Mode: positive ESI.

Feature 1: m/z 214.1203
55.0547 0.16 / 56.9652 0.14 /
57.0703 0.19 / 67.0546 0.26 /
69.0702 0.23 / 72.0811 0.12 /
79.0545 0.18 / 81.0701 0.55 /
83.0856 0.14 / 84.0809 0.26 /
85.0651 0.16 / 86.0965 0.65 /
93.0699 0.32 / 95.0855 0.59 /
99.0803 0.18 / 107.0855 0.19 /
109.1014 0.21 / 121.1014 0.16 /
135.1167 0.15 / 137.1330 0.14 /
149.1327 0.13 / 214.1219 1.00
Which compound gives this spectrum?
Low-mass fragments fit 149.1327 C11H17+, 137.1330 C10H17+, 135.1167 C10H15+, 121.1014 C9H13+, 109.1014 C8H13+, 107.0855 C8H11+, 99.0803 C6H11O+, 95.0855 C7H11+, 93.0699 C7H9+, 86.0965 C5H12N+, 85.0651 C5H9O+, 84.0809 C5H10N+, 83.0856 C6H11+, 81.0701 C6H9+, 79.0545 C6H7+, 72.0811 C4H10N+, 69.0702 C5H9+, 67.0546 C5H7+, 57.0703 C4H9+, 55.0547 C4H7+. Formula: undetermined. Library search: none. Eluted at 4.4 min.

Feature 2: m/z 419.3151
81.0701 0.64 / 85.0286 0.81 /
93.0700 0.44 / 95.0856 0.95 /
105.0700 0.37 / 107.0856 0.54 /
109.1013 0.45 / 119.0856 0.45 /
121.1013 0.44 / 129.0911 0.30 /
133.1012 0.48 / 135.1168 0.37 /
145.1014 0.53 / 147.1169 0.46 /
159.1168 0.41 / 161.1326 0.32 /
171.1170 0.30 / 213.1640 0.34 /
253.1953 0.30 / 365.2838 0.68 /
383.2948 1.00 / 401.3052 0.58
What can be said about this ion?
Neutral losses: H2O to 401.3052, 2 H2O to 383.2948, 3 H2O to 365.2838. Low-mass fragments fit 171.1170 C13H15+, 161.1326 C12H17+, 159.1168 C12H15+, 147.1169 C11H15+, 145.1014 C11H13+, 135.1168 C10H15+, 129.0911 C7H13O2+, 121.1013 C9H13+, 119.0856 C9H11+, 109.1013 C8H13+, 107.0856 C8H11+, 105.0700 C8H9+, 95.0856 C7H11+, 93.0700 C7H9+, 85.0286 C4H5O2+, 81.0701 C6H9+. Formula: undetermined. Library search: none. Eluted at 4.3 min.

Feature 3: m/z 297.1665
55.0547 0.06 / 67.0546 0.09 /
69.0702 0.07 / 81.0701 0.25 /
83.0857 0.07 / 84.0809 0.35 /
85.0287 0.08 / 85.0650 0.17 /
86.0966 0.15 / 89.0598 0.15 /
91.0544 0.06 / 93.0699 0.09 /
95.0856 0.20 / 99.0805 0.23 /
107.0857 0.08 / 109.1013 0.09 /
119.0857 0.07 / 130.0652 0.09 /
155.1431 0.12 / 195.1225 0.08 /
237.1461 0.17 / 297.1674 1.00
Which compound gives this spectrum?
Neutral losses: C2H4O2 to 237.1461. Low-mass fragments fit 155.1431 C10H19O+, 119.0857 C9H11+, 109.1013 C8H13+, 107.0857 C8H11+, 99.0805 C6H11O+, 95.0856 C7H11+, 93.0699 C7H9+, 91.0544 C7H7+, 89.0598 C4H9O2+, 86.0966 C5H12N+, 85.0650 C5H9O+, 85.0287 C4H5O2+, 84.0809 C5H10N+, 83.0857 C6H11+, 81.0701 C6H9+, 69.0702 C5H9+, 67.0546 C5H7+, 55.0547 C4H7+. Formula: undetermined. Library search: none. Eluted at 4.4 min.

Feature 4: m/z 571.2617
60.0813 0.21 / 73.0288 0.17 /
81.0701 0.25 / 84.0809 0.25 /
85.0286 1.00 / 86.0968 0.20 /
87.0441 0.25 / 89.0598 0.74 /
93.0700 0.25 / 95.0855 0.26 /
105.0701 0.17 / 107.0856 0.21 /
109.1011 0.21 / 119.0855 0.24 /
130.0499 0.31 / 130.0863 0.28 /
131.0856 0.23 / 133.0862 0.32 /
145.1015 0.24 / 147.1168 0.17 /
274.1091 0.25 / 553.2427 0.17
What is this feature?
Low-mass fragments fit 147.1168 C11H15+, 145.1015 C11H13+, 131.0856 C10H11+, 130.0863 C6H12NO2+, 130.0499 C5H8NO3+, 119.0855 C9H11+, 109.1011 C8H13+, 107.0856 C8H11+, 105.0701 C8H9+, 95.0855 C7H11+, 93.0700 C7H9+, 89.0598 C4H9O2+, 87.0441 C4H7O2+, 86.0968 C5H12N+, 85.0286 C4H5O2+, 84.0809 C5H10N+, 81.0701 C6H9+, 73.0288 C3H5O2+, 60.0813 C3H10N+. Formula: undetermined. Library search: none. Eluted at 4.4 min.

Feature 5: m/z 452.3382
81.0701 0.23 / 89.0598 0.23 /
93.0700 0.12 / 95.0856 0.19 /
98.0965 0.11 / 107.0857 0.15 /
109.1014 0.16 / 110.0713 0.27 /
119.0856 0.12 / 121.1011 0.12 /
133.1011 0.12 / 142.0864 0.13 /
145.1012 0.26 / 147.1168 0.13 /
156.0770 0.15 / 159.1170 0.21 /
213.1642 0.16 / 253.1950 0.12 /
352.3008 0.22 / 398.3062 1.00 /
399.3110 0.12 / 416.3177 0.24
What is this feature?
[M+H]+ of C26H45NO5; a weak lead is CC(CCCNCC(=O)O)C1CCC2C3C(O)CC4CC(O)CCC4(C)C3CC(O)C12C or something close to it. Likely class: Steroids and steroid derivatives. Eluted at 4.3 min.
Peaks:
- 416.3177 C26H42NO3+ (loss of 2 H2O)
- 398.3062 C26H40NO2+ (loss of 3 H2O)
- 352.3008 C25H38N+ (loss of CH8O5)
- 213.1642 C16H21+
- 159.1170 C12H15+
- 147.1168 C11H15+
- 145.1012 C11H13+
- 142.0864 C7H12NO2+
- 121.1011 C9H13+
- 119.0856 C9H11+
- 109.1014 C8H13+
- 107.0857 C8H11+
- 98.0965 C6H12N+
- 95.0856 C7H11+
- 93.0700 C7H9+
- 81.0701 C6H9+

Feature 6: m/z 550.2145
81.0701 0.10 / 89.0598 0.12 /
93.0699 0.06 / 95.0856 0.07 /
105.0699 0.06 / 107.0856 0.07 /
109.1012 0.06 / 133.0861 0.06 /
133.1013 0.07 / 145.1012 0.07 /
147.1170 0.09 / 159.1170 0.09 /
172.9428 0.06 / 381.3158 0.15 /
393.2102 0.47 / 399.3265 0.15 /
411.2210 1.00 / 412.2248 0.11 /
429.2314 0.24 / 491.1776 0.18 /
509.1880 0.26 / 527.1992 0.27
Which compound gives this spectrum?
Low-mass fragments fit 159.1170 C12H15+, 147.1170 C11H15+, 145.1012 C11H13+, 109.1012 C8H13+, 107.0856 C8H11+, 105.0699 C8H9+, 95.0856 C7H11+, 93.0699 C7H9+, 89.0598 C4H9O2+, 81.0701 C6H9+. Formula: undetermined. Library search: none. Eluted at 4.4 min.

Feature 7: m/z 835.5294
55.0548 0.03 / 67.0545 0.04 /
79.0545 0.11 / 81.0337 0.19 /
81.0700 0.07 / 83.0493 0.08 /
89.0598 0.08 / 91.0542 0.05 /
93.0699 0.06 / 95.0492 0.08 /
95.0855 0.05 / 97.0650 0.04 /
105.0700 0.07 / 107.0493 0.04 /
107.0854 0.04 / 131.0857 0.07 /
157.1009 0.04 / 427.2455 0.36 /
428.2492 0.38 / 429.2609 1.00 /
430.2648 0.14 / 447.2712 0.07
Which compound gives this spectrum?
[2M+Na]+ of C24H38O5; a weak lead is 3-alpha-7-beta-12-keto, CC(CCC(=O)O)C1CCC2C3C(O)CC4CC(O)CCC4(C)C3CC(=O)C12C or something close to it. Another ion of the same compound would help confirm this. Eluted at 4.4 min.
Peaks:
- 447.2712 C24H40NaO6+
- 429.2609 C24H38NaO5+
- 427.2455 C24H36NaO5+
- 131.0857 C10H11+
- 107.0493 C7H7O+
- 105.0700 C8H9+
- 97.0650 C6H9O+
- 95.0855 C7H11+
- 95.0492 C6H7O+
- 93.0699 C7H9+
- 91.0542 C7H7+
- 83.0493 C5H7O+
- 81.0700 C6H9+
- 81.0337 C5H5O+
- 79.0545 C6H7+

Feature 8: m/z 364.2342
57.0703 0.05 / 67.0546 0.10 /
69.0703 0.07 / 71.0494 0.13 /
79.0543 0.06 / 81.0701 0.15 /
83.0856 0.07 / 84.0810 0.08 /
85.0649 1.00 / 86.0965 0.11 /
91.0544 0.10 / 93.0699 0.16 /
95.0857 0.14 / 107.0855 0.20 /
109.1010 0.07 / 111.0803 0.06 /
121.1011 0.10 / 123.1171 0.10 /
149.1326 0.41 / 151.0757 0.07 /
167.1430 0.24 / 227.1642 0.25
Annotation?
Ion formula probably C17H34NO7+. Eluted at 4.5 min.
Peaks:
- 227.1642 C13H23O3+ (loss of C4H11NO4)
- 167.1430 C11H19O+ (loss of C6H15NO6)
- 151.0757 C9H11O2+
- 149.1326 C11H17+
- 123.1171 C9H15+
- 121.1011 C9H13+
- 111.0803 C7H11O+
- 109.1010 C8H13+
- 107.0855 C8H11+
- 95.0857 C7H11+
- 93.0699 C7H9+
- 91.0544 C7H7+
- 85.0649 C5H9O+
- 83.0856 C6H11+
- 81.0701 C6H9+
- 79.0543 C6H7+
- 71.0494 C4H7O+
- 69.0703 C5H9+
- 67.0546 C5H7+
- 57.0703 C4H9+

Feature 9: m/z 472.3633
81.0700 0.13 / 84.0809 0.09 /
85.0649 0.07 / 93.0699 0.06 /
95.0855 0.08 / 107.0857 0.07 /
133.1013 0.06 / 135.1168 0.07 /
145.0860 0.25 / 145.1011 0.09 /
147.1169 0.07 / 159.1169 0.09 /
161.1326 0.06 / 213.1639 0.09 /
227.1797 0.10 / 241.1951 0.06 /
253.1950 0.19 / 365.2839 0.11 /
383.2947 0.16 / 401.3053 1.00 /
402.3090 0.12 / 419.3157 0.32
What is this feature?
Ion C26H50NO6+, likely [M+NH4]+ of C26H46O6; structure open. Likely class: Steroids and steroid derivatives. Eluted at 4.4 min.
Ranked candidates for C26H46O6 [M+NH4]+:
- 27-Norcholestanehexol, CC(CCC(O)C(O)CO)C1CCC2C3C(O)CC4CC(O)CCC4(C)C3CC(O)C12C 44%
- other 56%
Peaks:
- 419.3157 C26H43O4+ (loss of 2 H2O + NH3)
- 401.3053 C26H41O3+ (loss of H9NO3)
- 383.2947 C26H39O2+ (loss of H11NO4)
- 253.1950 C19H25+
- 241.1951 C18H25+
- 227.1797 C17H23+
- 213.1639 C16H21+
- 161.1326 C12H17+
- 159.1169 C12H15+
- 147.1169 C11H15+
- 145.1011 C11H13+
- 145.0860 C7H13O3+
- 135.1168 C10H15+
- 107.0857 C8H11+
- 95.0855 C7H11+
- 93.0699 C7H9+
- 85.0649 C5H9O+
- 81.0700 C6H9+

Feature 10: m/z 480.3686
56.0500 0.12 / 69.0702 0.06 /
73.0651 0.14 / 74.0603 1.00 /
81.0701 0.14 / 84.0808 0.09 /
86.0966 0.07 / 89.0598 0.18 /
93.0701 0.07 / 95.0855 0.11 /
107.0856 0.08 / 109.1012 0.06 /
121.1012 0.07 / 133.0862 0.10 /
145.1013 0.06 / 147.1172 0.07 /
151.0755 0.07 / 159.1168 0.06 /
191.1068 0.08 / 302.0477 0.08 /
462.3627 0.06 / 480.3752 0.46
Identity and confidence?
Ion C28H50NO5+, likely [M+H]+ of C28H49NO5; structure open. Likely class: Steroids and steroid derivatives. Eluted at 4.5 min.
Peaks:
- 191.1068 C12H15O2+
- 159.1168 C12H15+
- 151.0755 C9H11O2+
- 147.1172 C11H15+
- 145.1013 C11H13+
- 121.1012 C9H13+
- 109.1012 C8H13+
- 107.0856 C8H11+
- 95.0855 C7H11+
- 93.0701 C7H9+
- 86.0966 C5H12N+
- 84.0808 C5H10N+
- 81.0701 C6H9+
- 74.0603 C3H8NO+
- 73.0651 C4H9O+
- 69.0702 C5H9+
- 56.0500 C3H6N+

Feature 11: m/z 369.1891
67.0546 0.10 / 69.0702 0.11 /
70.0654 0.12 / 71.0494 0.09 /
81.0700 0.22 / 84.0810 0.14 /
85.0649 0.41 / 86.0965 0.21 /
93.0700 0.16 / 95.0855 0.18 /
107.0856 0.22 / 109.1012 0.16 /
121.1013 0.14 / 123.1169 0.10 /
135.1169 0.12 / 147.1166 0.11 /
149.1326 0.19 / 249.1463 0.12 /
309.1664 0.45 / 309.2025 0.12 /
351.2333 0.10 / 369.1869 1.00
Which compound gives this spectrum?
Low-mass fragments fit 149.1326 C11H17+, 147.1166 C11H15+, 135.1169 C10H15+, 123.1169 C9H15+, 121.1013 C9H13+, 109.1012 C8H13+, 107.0856 C8H11+, 95.0855 C7H11+, 93.0700 C7H9+, 86.0965 C5H12N+, 85.0649 C5H9O+, 84.0810 C5H10N+, 81.0700 C6H9+, 71.0494 C4H7O+, 70.0654 C4H8N+, 69.0702 C5H9+, 67.0546 C5H7+. Formula: undetermined. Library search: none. Eluted at 4.5 min.

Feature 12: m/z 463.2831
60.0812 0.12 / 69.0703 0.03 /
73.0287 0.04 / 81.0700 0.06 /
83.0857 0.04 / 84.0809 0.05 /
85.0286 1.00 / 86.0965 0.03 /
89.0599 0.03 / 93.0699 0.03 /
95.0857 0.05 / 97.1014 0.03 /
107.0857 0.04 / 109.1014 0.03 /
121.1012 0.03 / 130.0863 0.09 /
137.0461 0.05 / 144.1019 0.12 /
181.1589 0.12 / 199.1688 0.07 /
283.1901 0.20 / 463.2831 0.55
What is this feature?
Low-mass fragments fit 144.1019 C7H14NO2+, 130.0863 C6H12NO2+, 95.0857 C7H11+, 85.0286 C4H5O2+, 84.0809 C5H10N+, 81.0700 C6H9+, 60.0812 C3H10N+. Formula candidates: C22H43N2O6S+ (score 0.14, explains 96%). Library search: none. Eluted at 4.4 min.

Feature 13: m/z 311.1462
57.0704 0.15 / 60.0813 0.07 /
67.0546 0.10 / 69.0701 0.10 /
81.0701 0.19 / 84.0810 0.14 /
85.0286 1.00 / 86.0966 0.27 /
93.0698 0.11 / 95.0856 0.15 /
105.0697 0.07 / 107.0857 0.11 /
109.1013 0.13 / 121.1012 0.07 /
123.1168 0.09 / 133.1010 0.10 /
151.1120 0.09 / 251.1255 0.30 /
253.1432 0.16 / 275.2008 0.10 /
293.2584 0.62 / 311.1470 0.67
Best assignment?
Neutral losses: C2H4O2 to 251.1255. Low-mass fragments fit 151.1120 C10H15O+, 123.1168 C9H15+, 121.1012 C9H13+, 109.1013 C8H13+, 107.0857 C8H11+, 105.0697 C8H9+, 95.0856 C7H11+, 93.0698 C7H9+, 86.0966 C5H12N+, 85.0286 C4H5O2+, 84.0810 C5H10N+, 81.0701 C6H9+, 69.0701 C5H9+, 67.0546 C5H7+, 60.0813 C3H10N+, 57.0704 C4H9+. Formula: undetermined. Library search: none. Eluted at 4.4 min.

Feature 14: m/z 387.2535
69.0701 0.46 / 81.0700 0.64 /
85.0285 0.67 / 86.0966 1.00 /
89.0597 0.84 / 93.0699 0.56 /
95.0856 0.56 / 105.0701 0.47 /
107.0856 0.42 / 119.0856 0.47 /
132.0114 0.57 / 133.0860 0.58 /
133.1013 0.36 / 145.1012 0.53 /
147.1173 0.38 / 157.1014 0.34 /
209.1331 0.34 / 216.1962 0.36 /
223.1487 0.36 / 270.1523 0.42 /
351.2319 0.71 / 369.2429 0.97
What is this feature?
Neutral losses: H2O to 369.2429, 2 H2O to 351.2319. Low-mass fragments fit 157.1014 C12H13+, 147.1173 C11H15+, 145.1012 C11H13+, 119.0856 C9H11+, 107.0856 C8H11+, 105.0701 C8H9+, 95.0856 C7H11+, 93.0699 C7H9+, 89.0597 C4H9O2+, 86.0966 C5H12N+, 85.0285 C4H5O2+, 81.0700 C6H9+, 69.0701 C5H9+. Formula: undetermined. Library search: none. Eluted at 4.4 min.

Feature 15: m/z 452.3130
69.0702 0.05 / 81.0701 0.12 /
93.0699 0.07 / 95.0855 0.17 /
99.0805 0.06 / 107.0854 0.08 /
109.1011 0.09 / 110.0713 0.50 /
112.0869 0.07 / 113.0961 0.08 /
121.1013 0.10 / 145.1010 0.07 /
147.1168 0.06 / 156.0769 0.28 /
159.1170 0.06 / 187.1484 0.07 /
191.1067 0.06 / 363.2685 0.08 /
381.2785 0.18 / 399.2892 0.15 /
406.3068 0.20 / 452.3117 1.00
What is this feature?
Ion C24H42N3O5+, likely [M+H]+ of C24H41N3O5; structure open. A better scan would help confirm this. Eluted at 4.5 min.
Peaks:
- 452.3117 C24H42N3O5+ precursor
- 406.3068 C23H40N3O3+ (loss of CH2O2)
- 399.2892 C24H37N3O2+•
- 381.2785 C24H35N3O+•
- 363.2685 C24H33N3+•
- 191.1067 C12H15O2+
- 187.1484 C14H19+
- 159.1170 C12H15+
- 156.0769 C6H10N3O2+
- 147.1168 C11H15+
- 145.1010 C11H13+
- 121.1013 C9H13+
- 113.0961 C7H13O+
- 112.0869 C5H10N3+
- 110.0713 C5H8N3+
- 109.1011 C8H13+
- 107.0854 C8H11+
- 99.0805 C6H11O+
- 95.0855 C7H11+
- 93.0699 C7H9+
- 81.0701 C6H9+
- 69.0702 C5H9+

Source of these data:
Organism or sample type: Homo sapiens
MS platform: Q Exactive
Study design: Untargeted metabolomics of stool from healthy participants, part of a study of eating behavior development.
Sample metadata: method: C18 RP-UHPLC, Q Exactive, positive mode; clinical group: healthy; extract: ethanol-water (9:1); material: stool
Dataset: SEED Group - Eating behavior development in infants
Keywords: Metabolomics
Accession: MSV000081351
